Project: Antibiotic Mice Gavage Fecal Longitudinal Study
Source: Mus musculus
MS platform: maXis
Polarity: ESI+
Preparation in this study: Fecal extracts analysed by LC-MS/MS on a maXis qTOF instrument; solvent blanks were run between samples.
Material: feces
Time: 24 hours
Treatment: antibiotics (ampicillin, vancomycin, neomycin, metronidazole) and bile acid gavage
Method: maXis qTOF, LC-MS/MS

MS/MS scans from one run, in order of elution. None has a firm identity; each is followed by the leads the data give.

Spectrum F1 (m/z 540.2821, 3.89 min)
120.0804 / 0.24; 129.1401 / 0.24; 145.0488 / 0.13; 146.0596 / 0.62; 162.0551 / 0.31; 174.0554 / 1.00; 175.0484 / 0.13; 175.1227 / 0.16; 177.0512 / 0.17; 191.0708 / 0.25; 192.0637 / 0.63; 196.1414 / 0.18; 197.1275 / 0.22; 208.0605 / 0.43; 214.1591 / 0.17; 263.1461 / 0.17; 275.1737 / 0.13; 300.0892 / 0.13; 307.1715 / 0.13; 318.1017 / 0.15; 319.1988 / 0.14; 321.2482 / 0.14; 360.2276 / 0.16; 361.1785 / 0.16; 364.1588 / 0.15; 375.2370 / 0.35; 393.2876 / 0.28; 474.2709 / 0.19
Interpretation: By mass alone: 120.0804 C8H10N+. No formula scored well. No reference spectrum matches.

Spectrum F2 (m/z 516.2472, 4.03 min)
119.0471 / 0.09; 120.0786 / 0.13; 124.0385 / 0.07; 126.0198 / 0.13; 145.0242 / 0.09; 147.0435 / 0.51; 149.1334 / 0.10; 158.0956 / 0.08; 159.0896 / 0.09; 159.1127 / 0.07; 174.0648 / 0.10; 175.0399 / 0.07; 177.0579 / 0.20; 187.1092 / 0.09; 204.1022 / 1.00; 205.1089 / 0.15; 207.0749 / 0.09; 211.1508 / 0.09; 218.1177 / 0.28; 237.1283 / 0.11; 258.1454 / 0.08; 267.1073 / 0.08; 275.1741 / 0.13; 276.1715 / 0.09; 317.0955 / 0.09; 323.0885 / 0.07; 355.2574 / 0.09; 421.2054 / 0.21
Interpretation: By mass alone: 158.0956 C11H12N+. No formula scored well. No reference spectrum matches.

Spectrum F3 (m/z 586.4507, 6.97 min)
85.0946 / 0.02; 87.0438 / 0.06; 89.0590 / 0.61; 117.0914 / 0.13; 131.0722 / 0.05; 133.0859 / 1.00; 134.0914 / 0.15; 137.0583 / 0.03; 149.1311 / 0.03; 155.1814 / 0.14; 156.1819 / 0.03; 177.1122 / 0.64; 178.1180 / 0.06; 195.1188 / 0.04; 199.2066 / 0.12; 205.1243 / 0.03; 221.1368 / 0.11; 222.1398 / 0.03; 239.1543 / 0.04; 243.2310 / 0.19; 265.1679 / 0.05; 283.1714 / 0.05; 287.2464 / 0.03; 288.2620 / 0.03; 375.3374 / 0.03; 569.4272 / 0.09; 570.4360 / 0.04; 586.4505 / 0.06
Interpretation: Tentatively CCCCCCCCCCCOCCOCCOCCOCCOCCOCCOCCOCCOCCO or a related isomer (C29H60O10, [M+NH4]+). Estimated probability 0.66.
Ranked candidates for C29H60O10 [M+NH4]+: CCCCCCCCCCCOCCOCCOCCOCCOCCOCCOCCOCCOCCO: 0.66 | other: 0.34

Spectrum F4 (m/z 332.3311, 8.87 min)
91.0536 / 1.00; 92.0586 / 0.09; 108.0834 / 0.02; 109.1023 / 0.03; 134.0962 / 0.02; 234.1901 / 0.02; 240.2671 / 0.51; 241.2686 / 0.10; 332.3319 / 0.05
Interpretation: Benzyl-dimethyl-tetradecylammonium, CCCCCCCCCCCCCC[N+](C)(C)Cc1ccccc1 or a close isomer (C23H42N, [M]+). A better scan would help confirm this. Estimated probability 0.92.
Ranked candidates for C23H42N [M]+: Benzyl-dimethyl-tetradecylammonium, CCCCCCCCCCCCCC[N+](C)(C)Cc1ccccc1: 0.92 | other: 0.08

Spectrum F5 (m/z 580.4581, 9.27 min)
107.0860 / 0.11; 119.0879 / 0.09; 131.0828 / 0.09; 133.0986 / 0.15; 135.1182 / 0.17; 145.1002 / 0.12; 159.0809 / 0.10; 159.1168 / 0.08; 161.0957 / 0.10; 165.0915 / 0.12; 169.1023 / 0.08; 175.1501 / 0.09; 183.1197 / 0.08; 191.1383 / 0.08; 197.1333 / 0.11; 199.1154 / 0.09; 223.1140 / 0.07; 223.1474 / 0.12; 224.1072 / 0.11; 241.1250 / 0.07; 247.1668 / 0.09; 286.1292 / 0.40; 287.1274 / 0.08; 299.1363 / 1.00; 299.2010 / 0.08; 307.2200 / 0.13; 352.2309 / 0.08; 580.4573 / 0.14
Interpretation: Tentative composition C34H62NO6+. Estimated probability 0.55.
